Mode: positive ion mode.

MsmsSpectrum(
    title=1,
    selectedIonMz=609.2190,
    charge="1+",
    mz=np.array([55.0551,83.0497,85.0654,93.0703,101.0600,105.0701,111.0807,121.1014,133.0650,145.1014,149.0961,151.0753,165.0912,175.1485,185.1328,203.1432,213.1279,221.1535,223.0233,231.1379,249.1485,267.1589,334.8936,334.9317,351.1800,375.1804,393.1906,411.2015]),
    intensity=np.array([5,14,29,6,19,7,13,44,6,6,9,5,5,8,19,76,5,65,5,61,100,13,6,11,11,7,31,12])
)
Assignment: Tentative formulas, best first: C29H37O14+ 0.78. The first would be C29H36O14 as [M+H]+. If C29H37O14+: main product ions: 411.2015 C21H31O8+, 393.1906 C21H29O7+, 375.1804 C21H27O6+, 351.1800 C19H27O6+, 267.1589 C15H23O4+, 249.1485 C15H21O3+, 231.1379 C15H19O2+, 223.0233 C10H7O6+, 221.1535 C14H21O2+, 213.1279 C15H17O+, 203.1432 C14H19O+, 185.1328 C14H17+, 175.1485 C13H19+, 165.0912 C10H13O2+, 151.0753 C9H11O2+, 149.0961 C10H13O+, 145.1014 C11H13+, 133.0650 C9H9O+, 121.1014 C9H13+, 111.0807 C7H11O+, 105.0701 C8H9+, 101.0600 C5H9O2+, 93.0703 C7H9+, 85.0654 C5H9O+, 83.0497 C5H7O+, 55.0551 C4H7+. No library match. Elutes at 6.2 min.

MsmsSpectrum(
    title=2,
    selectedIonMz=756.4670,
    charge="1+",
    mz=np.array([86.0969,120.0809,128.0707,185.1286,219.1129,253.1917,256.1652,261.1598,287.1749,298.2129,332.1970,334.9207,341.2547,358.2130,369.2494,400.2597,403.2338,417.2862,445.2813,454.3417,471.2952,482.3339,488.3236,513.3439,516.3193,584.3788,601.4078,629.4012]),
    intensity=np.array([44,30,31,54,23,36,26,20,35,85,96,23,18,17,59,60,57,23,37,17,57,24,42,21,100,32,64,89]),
    assignment=["C5H12N+","C8H10N+","C6H10NO2+","C9H17N2O2+","C12H15N2O2+","C14H25N2O2+","C12H22N3O3+","C15H21N2O2+","C17H23N2O2+","C15H28N3O3+","C18H26N3O3+","","C17H33N4O3+","C20H28N3O3+","","C23H34N3O3+","","","","","","C24H44N5O5+","","","C27H42N5O5+","","","C33H53N6O6+ loss of C6H9NO2"]
)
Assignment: Ion C39H62N7O8+, likely [M+H]+ of C39H61N7O8; structure open. Elutes at 6.3 min.

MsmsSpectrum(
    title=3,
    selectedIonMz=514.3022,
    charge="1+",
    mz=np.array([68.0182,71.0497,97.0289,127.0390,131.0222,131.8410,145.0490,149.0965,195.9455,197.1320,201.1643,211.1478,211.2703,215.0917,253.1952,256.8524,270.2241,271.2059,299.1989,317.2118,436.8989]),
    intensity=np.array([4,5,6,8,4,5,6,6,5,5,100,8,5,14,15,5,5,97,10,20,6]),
    assignment=["","C4H7O+","C5H5O2+","C6H7O3+","","","C6H9O4+","C10H13O+","","C15H17+","C15H21+","C16H19+","","C10H15O5+","C19H25+","","","C19H27O+","","C20H29O3+ loss of C6H15NO6",""]
)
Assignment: Ion formula probably C26H44NO9+. Elutes at 6.3 min.

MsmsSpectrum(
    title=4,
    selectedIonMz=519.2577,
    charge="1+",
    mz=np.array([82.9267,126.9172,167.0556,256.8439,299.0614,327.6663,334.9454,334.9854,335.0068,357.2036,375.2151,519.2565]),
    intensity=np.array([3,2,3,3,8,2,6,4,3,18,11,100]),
    assignment=["","","C5H11O6+","","","","","","","C20H30NaO4+ loss of C6H10O5","","precursor"]
)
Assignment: Ion formula probably C26H40NaO9+. Another ion of the same compound would help confirm this. Elutes at 6.3 min.

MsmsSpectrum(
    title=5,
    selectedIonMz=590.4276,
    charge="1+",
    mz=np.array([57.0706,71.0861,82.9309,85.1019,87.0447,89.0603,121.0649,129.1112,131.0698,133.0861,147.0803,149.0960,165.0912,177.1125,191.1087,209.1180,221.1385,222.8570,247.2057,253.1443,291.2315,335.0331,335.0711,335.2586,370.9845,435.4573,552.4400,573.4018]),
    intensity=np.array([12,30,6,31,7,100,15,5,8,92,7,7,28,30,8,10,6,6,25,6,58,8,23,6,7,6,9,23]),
    assignment=["C4H9+","C5H11+","","C6H13+","C4H7O2+","","C8H9O+","","C6H11O3+","","C10H11O+","C10H13O+","C10H13O2+","","","C12H17O3+","","","C17H27O+","C14H21O4+","C19H31O2+","","","","","","","C31H57O9+ loss of NH3"]
)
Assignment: [M+NH4]+ of C31H56O9; a weak lead is CCCCCCCCCc1ccc(OCCOCCOCCOCCOCCOCCOCCOCCO)cc1 or something close to it. Likely class: Phenol ethers. Elutes at 6.9 min.
Ranked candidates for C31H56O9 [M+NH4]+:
- CCCCCCCCCc1ccc(OCCOCCOCCOCCOCCOCCOCCOCCO)cc1 (0.30)
- CCCCCCC(C)(C)c1ccc(OCCOCCOCCOCCOCCOCCOCCOCCO)cc1 (0.20)
- not listed (0.50)

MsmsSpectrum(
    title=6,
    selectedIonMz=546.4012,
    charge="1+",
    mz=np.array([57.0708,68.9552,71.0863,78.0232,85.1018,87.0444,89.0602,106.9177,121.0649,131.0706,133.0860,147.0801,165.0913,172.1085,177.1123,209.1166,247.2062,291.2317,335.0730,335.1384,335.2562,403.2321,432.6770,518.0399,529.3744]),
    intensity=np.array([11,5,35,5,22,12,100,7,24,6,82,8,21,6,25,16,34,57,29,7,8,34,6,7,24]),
    assignment=["C4H9+","","C5H11+","","C6H13+","C4H7O2+","","","C8H9O+","C6H11O3+","","C10H11O+","C10H13O2+","","","C12H17O3+","C17H27O+","C19H31O2+","","","","C20H35O8+ loss of C9H21N","","","C29H53O8+ loss of NH3"]
)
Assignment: [M+NH4]+ of C29H52O8; a weak lead is CCCCCCCCCc1ccc(OCCOCCOCCOCCOCCOCCOCCO)cc1 or something close to it. Likely class: Benzene and substituted derivatives. Elutes at 7.0 min.
Ranked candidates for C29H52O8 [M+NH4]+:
- CCCCCCCCCc1ccc(OCCOCCOCCOCCOCCOCCOCCO)cc1 (0.21)
- CCCCCCC(C)(C)c1ccc(OCCOCCOCCOCCOCCOCCOCCO)cc1 (0.18)
- not listed (0.61)

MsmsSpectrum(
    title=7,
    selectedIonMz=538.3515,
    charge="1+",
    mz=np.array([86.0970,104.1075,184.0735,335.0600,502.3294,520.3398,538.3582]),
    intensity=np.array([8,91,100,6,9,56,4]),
    assignment=["C5H12N+","C5H14NO+","C5H15NO4P+","","C26H49NO6P+ loss of 2 H2O","C26H51NO7P+ loss of H2O",""]
)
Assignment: Likely the lipid LPC 18:1;O (C26H52NO8P, [M+H]+). Elutes at 7.2 min.

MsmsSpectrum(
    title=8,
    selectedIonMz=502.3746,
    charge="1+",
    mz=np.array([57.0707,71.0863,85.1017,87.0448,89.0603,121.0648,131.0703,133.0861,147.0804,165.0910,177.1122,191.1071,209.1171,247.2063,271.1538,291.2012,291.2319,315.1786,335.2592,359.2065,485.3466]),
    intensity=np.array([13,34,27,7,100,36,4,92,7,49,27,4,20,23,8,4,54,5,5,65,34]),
    assignment=["C4H9+","C5H11+","C6H13+","C4H7O2+","","C8H9O+","C6H11O3+","","C10H11O+","C10H13O2+","","C12H15O2+","C12H17O3+","C17H27O+","C14H23O5+","","","","","C18H31O7+ loss of C9H21N","C27H49O7+ loss of NH3"]
)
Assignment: [M+NH4]+ of C27H48O7; a weak lead is CCCCCCCCCc1ccc(OCCOCCOCCOCCOCCOCCO)cc1 or something close to it. Likely class: Benzene and substituted derivatives. Elutes at 7.3 min.
Ranked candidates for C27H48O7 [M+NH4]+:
- CCCCCCC(C)(C)c1ccc(OCCOCCOCCOCCOCCOCCO)cc1 (0.21)
- CCCCCCCCCc1ccc(OCCOCCOCCOCCOCCOCCO)cc1 (0.14)
- not listed (0.65)

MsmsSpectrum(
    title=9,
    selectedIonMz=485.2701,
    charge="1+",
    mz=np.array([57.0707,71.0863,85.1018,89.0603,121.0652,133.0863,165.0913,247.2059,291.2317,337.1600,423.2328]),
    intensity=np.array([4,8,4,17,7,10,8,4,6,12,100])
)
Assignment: Low-mass fragments fit 133.0863 C6H13O3+, 121.0652 C8H9O+, 89.0603 C4H9O2+, 71.0863 C5H11+. Possible markers: 89.0603 (polyethylene glycol unit). Tentative formulas, best first: C20H41N2O11+ 0.45. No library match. Elutes at 7.3 min.

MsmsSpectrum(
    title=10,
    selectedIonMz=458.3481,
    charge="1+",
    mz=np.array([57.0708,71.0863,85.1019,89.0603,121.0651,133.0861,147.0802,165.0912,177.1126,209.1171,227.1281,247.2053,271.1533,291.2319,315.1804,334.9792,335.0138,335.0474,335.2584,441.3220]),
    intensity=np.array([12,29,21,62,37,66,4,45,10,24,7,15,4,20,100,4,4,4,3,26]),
    assignment=["C4H9+","C5H11+","C6H13+","","C8H9O+","","C10H11O+","C10H13O2+","","C12H17O3+","C12H19O4+","C17H27O+","C14H23O5+ loss of C11H25NO","","C16H27O6+ loss of C9H21N","","","","","C25H45O6+ loss of NH3"]
)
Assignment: [M+NH4]+ of C25H44O6; a weak lead is CCCCCCCCCc1ccc(OCCOCCOCCOCCOCCO)cc1 or something close to it. Likely class: Benzene and substituted derivatives. Elutes at 7.4 min.
Ranked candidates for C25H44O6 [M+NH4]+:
- CCCCCCC(C)(C)c1ccc(OCCOCCOCCOCCOCCO)cc1 (0.28)
- CCCCCCCCCc1ccc(OCCOCCOCCOCCOCCO)cc1 (0.14)
- not listed (0.58)

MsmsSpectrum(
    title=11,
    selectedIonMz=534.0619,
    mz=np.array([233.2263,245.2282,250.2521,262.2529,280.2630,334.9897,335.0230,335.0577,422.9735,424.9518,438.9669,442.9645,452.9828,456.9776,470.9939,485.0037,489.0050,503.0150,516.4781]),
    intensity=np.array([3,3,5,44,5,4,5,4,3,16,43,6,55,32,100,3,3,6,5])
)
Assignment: Likely inorganic or metal-containing ion. Elutes at 7.4 min.

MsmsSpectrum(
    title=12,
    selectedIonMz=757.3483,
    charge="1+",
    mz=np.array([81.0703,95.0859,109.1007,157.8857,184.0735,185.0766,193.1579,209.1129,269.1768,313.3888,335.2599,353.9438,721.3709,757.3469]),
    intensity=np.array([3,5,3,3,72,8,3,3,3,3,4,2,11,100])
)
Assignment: Losses from the precursor: HCl to 721.3709. Low-mass fragments fit 95.0859 C7H11+. Formula: undetermined. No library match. Elutes at 7.4 min.

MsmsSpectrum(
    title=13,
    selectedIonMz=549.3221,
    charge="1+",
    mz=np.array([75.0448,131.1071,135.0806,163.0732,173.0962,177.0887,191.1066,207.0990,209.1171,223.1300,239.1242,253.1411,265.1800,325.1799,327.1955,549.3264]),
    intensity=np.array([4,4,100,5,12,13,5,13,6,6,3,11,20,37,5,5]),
    assignment=["","","C9H11O+","","C12H13O+","","C12H15O2+","","C12H17O3+","","","","C16H25O3+","C21H25O3+","C21H27O3+","precursor"]
)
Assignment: Ion formula probably C34H45O6+. Elutes at 7.5 min.

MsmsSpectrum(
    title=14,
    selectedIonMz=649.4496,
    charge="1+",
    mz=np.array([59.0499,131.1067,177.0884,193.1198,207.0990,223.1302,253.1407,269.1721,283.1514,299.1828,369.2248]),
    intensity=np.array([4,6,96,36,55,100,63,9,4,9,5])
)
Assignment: Tentative formulas, best first: C32H66NaO11+ 0.17. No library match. Elutes at 7.5 min.

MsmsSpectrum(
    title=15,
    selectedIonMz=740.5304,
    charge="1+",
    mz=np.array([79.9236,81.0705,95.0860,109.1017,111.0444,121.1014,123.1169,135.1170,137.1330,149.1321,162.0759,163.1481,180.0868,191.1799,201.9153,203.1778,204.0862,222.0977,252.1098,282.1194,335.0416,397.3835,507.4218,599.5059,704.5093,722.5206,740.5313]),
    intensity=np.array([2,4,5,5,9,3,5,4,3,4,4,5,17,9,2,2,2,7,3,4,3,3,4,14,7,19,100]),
    assignment=["","C6H9+","C7H11+","C8H13+","C6H7O2+","C9H13+","C9H15+","C10H15+","C10H17+","C11H17+","C6H12NO4+","C12H19+","C6H14NO5+","C14H23+","","","C8H14NO5+","C8H16NO6+","","C10H20NO8+","","C29H49+","","C39H67O4+ loss of C2H7NO6","C41H70NO8+ loss of 2 H2O","C41H72NO9+ loss of H2O","precursor"]
)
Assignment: [M+H]+ of C41H73NO10; best candidate, uncertain: CC(C(O)C(O)C(O)C(O)C(O)COC1C(N)C(O)C(O)C1(O)CO)C1CCC2(C)C1CCC1(C)C2CCC2C3(C)CCCC(C)(C)C3CCC21C. Likely class: Prenol lipids. Elutes at 7.5 min.
Ranked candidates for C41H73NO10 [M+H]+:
- CC(C(O)C(O)C(O)C(O)C(O)COC1C(N)C(O)C(O)C1(O)CO)C1CCC2(C)C1CCC1(C)C2CCC2C3(C)CCCC(C)(C)C3CCC21C (0.63)
- not listed (0.37)

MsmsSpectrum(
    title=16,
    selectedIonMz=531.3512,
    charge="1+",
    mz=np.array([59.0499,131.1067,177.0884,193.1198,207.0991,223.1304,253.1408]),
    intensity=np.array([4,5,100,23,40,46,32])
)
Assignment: Tentative formulas, best first: C26H52NaO9+ 0.11. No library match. Elutes at 7.5 min.

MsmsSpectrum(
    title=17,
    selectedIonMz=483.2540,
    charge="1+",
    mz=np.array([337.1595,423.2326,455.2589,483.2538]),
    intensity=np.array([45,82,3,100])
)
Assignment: Losses from the precursor: C2H4O2 to 423.2326. Tentative formulas, best first: C32H35O4+ 0.52; C20H39N2O11+ 0.19. The first would be C32H34O4 as [M+H]+. If C32H35O4+: assigned ions: 423.2326 C30H31O2+, 337.1595 C25H21O+. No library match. Elutes at 7.6 min.

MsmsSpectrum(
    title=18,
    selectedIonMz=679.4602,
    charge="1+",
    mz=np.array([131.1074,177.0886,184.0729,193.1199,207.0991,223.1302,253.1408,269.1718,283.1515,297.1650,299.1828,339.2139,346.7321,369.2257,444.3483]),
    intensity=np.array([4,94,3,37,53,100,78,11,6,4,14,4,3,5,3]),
    assignment=["","","","","","","","C13H26NaO4+","","","C14H28NaO5+","","","",""]
)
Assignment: Likely PPG (11), CC(O)COC(C)COC(C)COC(C)COC(C)COC(C)COC(C)COC(C)COC(C)COC(C)COC(C)CO (C33H68O12, [M+Na]+). Likely class: Organooxygen compounds. Another ion of the same compound would help confirm this. Elutes at 7.6 min.

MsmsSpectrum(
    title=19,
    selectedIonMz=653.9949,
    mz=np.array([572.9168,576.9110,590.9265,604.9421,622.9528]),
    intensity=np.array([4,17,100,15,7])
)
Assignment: Likely inorganic or metal-containing ion. Elutes at 7.7 min.

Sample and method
Sample origin: Pinus banksiana
MS platform: Orbitrap Fusion
Sample metadata: material: stem; setting: botanical garden, adult live plants
Title: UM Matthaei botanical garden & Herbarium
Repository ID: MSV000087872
